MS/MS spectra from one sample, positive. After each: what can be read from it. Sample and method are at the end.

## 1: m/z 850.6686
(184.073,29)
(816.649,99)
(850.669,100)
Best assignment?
Ion formula probably C50H93NO7P+. A better scan would help confirm this. Eluted at 8.0 min.

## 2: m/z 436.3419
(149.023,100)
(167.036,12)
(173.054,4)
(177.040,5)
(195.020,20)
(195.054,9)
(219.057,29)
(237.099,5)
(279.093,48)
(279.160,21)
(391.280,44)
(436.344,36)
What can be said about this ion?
Ion formula C26H46NO4+; adduct and structure open. A better scan would help confirm this. Eluted at 8.1 min.

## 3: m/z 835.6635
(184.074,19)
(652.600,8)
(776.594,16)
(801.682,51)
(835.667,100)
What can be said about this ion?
Ion formula probably C47H93N2NaO6P+. A better scan would help confirm this. Eluted at 8.1 min.

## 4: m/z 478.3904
(88.113,51) [C5H14N+]
(383.332,100) [C27H43O+ (loss of C2H9NO3)]
(478.389,32) [C29H52NO4+ (precursor)]
What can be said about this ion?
Ion formula probably C29H52NO4+. Likely class: Steroids and steroid derivatives. Eluted at 8.0 min.

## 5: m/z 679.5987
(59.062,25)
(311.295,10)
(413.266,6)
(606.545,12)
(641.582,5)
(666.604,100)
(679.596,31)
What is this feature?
Reads as inorganic or metal-containing ion. Eluted at 8.1 min.

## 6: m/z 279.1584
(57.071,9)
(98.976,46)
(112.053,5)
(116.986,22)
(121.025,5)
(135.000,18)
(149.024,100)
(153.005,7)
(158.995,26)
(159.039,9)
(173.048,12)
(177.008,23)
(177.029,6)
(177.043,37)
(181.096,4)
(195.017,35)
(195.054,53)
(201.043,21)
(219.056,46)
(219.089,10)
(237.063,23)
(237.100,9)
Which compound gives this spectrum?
C16H23O4+; most likely C16H22O4 as [M+H]+. No structure assigned. Some main peaks are unassigned, so the spectrum may be mixed. Eluted at 8.1 min.

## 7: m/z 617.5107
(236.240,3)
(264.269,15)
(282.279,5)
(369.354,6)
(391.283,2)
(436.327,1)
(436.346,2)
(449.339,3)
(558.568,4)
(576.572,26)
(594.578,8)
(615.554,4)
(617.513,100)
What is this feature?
Ion formula probably C37H70NaO5+. Eluted at 8.1 min.

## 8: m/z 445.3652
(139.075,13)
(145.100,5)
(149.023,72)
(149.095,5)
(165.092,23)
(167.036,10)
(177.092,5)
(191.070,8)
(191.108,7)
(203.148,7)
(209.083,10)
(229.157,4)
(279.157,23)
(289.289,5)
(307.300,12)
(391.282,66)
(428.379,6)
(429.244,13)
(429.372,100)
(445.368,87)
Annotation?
Ion formula probably C29H49O3+. A better scan would help confirm this. Eluted at 8.0 min.

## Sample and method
Organism or sample type: Mus musculus
Time: 10 months
Treatment: maternal Western high-fat diet, no BPA
Material: plasma
Dataset: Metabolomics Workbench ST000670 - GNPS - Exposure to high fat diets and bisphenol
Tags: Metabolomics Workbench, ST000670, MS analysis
